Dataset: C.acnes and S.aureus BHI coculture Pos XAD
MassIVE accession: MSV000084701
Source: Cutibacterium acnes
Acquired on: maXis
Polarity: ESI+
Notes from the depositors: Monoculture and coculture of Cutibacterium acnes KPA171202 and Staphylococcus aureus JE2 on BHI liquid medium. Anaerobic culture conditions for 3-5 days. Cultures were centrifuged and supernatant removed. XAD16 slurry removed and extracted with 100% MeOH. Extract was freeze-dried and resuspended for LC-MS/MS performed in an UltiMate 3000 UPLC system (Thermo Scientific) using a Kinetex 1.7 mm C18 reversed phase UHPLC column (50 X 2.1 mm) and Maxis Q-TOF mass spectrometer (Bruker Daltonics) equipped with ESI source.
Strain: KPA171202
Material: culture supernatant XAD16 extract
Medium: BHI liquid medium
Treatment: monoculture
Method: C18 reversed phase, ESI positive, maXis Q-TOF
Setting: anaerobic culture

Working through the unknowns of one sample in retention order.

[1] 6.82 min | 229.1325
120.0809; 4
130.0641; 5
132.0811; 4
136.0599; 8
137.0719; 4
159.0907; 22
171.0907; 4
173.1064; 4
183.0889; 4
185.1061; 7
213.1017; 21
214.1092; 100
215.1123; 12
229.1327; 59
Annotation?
[M+H]+ of C14H16N2O, probably Aureusimine B, CC(C)c1ncc(Cc2ccccc2)[nH]c1=O. Likely class: Diazines. (p = 0.72).
Ranked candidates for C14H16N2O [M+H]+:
  Aureusimine B, CC(C)c1ncc(Cc2ccccc2)[nH]c1=O (0.72)
  none of these (0.28)

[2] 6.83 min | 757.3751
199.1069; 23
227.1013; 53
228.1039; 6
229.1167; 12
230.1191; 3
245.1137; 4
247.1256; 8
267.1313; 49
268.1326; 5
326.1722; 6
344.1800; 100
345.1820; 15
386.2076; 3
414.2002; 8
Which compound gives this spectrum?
Best ion formula, uncertain: C37H53N6O11+. (p = 0.78)

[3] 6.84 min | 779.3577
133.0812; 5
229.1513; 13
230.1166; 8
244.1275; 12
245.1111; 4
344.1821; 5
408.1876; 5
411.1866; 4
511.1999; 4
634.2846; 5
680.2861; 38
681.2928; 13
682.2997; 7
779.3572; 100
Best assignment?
Best ion formula, uncertain: C37H52N6NaO11+. This ion alone may not settle the call. (p = 0.77)

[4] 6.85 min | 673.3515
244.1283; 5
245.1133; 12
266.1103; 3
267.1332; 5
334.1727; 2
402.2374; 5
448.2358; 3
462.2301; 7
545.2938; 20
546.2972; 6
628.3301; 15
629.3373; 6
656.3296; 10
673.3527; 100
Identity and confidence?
Losses from the precursor: CH3NO to 628.3301. C31H50N6NaO9+; most likely C31H50N6O9 as [M+Na]+. No structure assigned. (p = 0.75)

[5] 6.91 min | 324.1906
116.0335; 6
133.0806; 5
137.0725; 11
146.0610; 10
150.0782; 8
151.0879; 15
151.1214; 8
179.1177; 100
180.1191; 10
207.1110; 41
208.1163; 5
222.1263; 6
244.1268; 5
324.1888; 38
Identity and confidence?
Best ion formula, uncertain: C16H26N3O4+. (p = 0.73)

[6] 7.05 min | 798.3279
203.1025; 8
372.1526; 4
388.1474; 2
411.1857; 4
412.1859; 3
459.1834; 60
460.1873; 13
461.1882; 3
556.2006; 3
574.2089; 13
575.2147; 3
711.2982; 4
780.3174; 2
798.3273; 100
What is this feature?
Best ion formula, uncertain: C35H49N7NaO13+. This ion alone may not settle the call. (p = 0.72)

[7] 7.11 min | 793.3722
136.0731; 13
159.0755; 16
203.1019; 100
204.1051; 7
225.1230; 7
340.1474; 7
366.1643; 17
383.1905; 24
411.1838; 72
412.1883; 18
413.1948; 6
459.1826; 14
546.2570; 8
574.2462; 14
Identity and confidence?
C35H53N8O13+; most likely C35H49N7O13 as [M+NH4]+. No structure assigned. (p = 0.72)

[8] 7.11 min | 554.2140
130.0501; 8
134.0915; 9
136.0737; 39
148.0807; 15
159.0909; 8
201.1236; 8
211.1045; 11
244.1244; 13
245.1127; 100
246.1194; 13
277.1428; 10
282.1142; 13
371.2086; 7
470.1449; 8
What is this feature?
Best ion formula, uncertain: C28H32N3O9+. A better scan would help confirm this. (p = 0.71)

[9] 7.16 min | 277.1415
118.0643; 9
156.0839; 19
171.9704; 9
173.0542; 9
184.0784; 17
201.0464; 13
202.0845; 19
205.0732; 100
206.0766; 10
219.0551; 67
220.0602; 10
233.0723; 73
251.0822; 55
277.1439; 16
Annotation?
Best ion formula, uncertain: C14H22NaO4+. This ion alone may not settle the call. Some main peaks are unassigned, so the spectrum may be mixed.

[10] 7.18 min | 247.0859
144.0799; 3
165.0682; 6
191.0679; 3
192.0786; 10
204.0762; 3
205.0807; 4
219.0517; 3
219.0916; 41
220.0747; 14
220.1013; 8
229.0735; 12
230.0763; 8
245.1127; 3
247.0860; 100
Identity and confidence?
Losses from the precursor: HCN to 220.0747, CO to 219.0916. C16H11N2O+; most likely C16H10N2O as [M+H]+. No structure assigned. (p = 0.88).
Ranked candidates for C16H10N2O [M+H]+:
  Oc1ccc2ncc3c4ccccc4ncc3c2c1 (in silico) (0.06)
  Oc1cccc2c1ncc1cnc3ccccc3c12 (in silico) (0.06)
  Oc1ccc2c(c1)c1ccccc1c1nccnc21 (in silico) (0.03)
  none of these (0.85)

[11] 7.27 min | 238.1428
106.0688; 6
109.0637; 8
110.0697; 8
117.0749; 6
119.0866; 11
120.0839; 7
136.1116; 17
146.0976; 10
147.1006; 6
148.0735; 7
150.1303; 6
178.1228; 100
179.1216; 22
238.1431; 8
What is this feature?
C13H20NO3+; most likely C13H19NO3 as [M+H]+. No structure assigned. A better scan would help confirm this. (p = 0.83)

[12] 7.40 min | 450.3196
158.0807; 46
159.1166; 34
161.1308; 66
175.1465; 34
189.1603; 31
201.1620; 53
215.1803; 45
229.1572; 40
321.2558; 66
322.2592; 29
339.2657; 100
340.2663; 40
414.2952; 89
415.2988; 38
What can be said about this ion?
Tentatively Glycoursodeoxycholic acid, CC(CCC(=O)NCC(=O)O)C1CCC2C3C(O)CC4CC(O)CCC4(C)C3CCC12C (C26H43NO5, [M+H]+). Likely class: Steroids and steroid derivatives. (p = 0.52).
Ranked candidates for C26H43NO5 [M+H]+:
  Glycoursodeoxycholic acid, CC(CCC(=O)NCC(=O)O)C1CCC2C3C(O)CC4CC(O)CCC4(C)C3CCC12C (0.52)
  glycodeoxycholic acid, CC(CCC(=O)NCC(=O)O)C1CCC2C3CCC4CC(O)CCC4(C)C3CC(O)C12C (0.03)
  none of these (0.45)

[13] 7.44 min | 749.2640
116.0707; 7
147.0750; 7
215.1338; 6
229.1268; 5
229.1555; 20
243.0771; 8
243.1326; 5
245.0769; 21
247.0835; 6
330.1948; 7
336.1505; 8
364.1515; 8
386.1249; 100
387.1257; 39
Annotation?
C48H34N6NaO2+; most likely C24H17N3O as [2M+Na]+. No structure assigned. Likely class: Indoles and derivatives. This ion alone may not settle the call. (p = 0.86)

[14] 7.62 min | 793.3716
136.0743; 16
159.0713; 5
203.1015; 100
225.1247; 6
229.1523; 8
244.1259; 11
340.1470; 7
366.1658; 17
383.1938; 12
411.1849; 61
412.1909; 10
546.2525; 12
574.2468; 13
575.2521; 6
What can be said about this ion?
C35H53N8O13+; most likely C35H49N7O13 as [M+NH4]+. No structure assigned. (p = 0.72)

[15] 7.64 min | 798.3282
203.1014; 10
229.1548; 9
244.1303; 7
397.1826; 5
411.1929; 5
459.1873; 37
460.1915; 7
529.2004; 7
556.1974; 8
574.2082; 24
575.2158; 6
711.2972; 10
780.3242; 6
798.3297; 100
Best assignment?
Best ion formula, uncertain: C35H49N7NaO13+. This ion alone may not settle the call. (p = 0.71)

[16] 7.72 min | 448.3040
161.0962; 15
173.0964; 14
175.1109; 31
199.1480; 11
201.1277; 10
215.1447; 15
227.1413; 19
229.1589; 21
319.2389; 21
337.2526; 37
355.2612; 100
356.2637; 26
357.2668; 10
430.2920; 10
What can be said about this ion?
Losses from the precursor: H2O to 430.2920. C26H42NO5+; most likely C26H41NO5 as [M+H]+. No structure assigned. Likely class: Steroids and steroid derivatives. (p = 0.89).
Ranked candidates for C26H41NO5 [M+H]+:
  7-oxo-glycolithocholate, CC(CCC(=O)NCC(=O)O)C1CCC2C3C(=O)CC4CC(O)CCC4(C)C3CCC12C (0.11)
  CC(CCC(=O)NCC(=O)O)C1CCC2C3CC(=O)C4CC(O)CCC4(C)C3CCC12C (in silico) (0.06)
  none of these (0.83)

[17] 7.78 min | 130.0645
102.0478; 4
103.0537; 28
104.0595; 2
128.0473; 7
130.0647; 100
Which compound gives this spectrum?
Losses from the precursor: HCN to 103.0537. Composition C9H8N+; not identified further. A better scan would help confirm this. (p = 0.93)

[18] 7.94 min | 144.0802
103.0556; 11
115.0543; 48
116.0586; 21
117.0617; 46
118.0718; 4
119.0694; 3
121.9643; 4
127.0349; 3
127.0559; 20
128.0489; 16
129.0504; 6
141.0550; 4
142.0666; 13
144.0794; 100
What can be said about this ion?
Composition C10H10N+; not identified further. A better scan would help confirm this.

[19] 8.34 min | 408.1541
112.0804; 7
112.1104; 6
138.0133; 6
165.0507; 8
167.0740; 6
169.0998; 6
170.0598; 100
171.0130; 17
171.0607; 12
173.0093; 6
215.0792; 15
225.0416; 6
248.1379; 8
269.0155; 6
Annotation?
C22H22N3O5+; most likely C22H21N3O5 as [M+H]+. No structure assigned. A better scan would help confirm this. (p = 0.75)

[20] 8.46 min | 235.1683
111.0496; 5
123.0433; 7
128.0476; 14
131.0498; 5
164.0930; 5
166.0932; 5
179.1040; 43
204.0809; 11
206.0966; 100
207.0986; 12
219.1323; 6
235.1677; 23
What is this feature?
Best ion formula, uncertain: C15H23O2+. Some main peaks are unassigned, so the spectrum may be mixed.

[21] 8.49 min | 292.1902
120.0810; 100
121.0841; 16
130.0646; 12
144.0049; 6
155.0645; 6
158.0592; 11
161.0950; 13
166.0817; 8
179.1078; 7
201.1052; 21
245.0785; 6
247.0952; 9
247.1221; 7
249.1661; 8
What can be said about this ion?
C17H26NO3+; most likely C17H25NO3 as [M+H]+. No structure assigned. Likely class: Carboxylic acids and derivatives. A better scan would help confirm this. (p = 0.92)

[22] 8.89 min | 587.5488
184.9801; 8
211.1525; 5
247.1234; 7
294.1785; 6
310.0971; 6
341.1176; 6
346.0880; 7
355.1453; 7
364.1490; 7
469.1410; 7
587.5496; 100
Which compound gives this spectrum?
Composition C36H72N2NaO2+; not identified further. This ion alone may not settle the call.

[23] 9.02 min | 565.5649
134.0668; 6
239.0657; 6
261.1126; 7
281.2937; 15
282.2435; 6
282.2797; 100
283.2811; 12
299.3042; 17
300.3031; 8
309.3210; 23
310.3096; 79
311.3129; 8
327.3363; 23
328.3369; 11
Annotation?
Likely N-[2-(hexadecanoylamino)ethyl]octadecanamide, CCCCCCCCCCCCCCCCCC(=O)NCCNC(=O)CCCCCCCCCCCCCCC or a close isomer (C36H72N2O2, [M+H]+). (p = 0.71).
Ranked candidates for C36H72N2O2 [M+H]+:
  N-[2-(hexadecanoylamino)ethyl]octadecanamide, CCCCCCCCCCCCCCCCCC(=O)NCCNC(=O)CCCCCCCCCCCCCCC (0.71)
  none of these (0.29)

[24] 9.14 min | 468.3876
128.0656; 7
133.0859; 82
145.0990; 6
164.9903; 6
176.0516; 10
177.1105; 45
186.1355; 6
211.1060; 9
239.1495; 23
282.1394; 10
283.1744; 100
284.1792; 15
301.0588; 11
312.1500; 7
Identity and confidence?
Best ion formula, uncertain: C24H54NO7+. A better scan would help confirm this. (p = 0.73).
Ranked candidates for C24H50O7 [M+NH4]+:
  Hexaethylene glycol monododecyl ether, CCCCCCCCCCCCOCCOCCOCCOCCOCCOCCO (0.24)
  CC(C)CC(C)CC(OCCOCCOCCOCCOCCOCCO)C(C)(C)C (0.03)
  none of these (0.73)

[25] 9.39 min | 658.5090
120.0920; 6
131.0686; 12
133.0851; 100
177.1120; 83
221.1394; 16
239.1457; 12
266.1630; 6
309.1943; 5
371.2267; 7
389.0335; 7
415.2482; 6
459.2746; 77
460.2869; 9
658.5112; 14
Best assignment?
Best ion formula, uncertain: C33H72NO11+. A better scan would help confirm this. (p = 0.73).
Ranked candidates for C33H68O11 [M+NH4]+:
  C13-Alcohol-10-ethoxylate, CCCCCCCCCCCCCOCCOCCOCCOCCOCCOCCOCCOCCOCCOCCO (0.19)
  none of these (0.81)

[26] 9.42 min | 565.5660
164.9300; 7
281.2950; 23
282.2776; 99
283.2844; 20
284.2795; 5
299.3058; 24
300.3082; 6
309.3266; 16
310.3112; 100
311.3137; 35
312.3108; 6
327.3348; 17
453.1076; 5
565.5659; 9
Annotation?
Composition C36H73N2O2+; not identified further. (p = 1.00)

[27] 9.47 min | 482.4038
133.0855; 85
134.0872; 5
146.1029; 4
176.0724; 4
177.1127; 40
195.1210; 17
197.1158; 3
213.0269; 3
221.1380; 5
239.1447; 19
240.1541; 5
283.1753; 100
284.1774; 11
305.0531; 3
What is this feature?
Best ion formula, uncertain: C25H56NO7+. The call may need more than this one scan. (p = 0.58).
Ranked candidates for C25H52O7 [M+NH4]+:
  CCCCCCCCCCCCCOCCOCCOCCOCCOCCOCCO (0.12)
  CCCCCCCCCCCC(C)OCCOCCOCCOCCOCCOCCO (in silico) (0.05)
  none of these (0.83)

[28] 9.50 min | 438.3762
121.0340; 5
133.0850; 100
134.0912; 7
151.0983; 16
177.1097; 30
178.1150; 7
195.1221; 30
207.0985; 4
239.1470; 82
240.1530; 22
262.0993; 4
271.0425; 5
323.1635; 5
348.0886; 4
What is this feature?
C23H52NO6+; most likely C23H48O6 as [M+NH4]+. No structure assigned. Likely class: Organooxygen compounds. A better scan would help confirm this. (p = 0.91).
Ranked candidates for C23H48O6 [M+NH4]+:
  CCCCCCCCCCCC(C)OCCOCCOCCOCCOCCO (in silico) (0.13)
  2-[2-[2-[2-(2-tridecoxyethoxy)ethoxy]ethoxy]ethoxy]ethanol, CCCCCCCCCCCCCOCCOCCOCCOCCOCCO (0.09)
  none of these (0.78)

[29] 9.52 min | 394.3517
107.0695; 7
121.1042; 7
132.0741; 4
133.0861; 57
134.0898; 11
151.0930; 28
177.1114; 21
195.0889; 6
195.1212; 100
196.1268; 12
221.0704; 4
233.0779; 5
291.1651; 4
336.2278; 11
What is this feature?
Best ion formula, uncertain: C21H48NO5+. A better scan would help confirm this. (p = 0.73).
Ranked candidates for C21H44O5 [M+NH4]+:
  2-[2-[2-(2-tridecoxyethoxy)ethoxy]ethoxy]ethanol, CCCCCCCCCCCCCOCCOCCOCCOCCO (0.26)
  none of these (0.74)
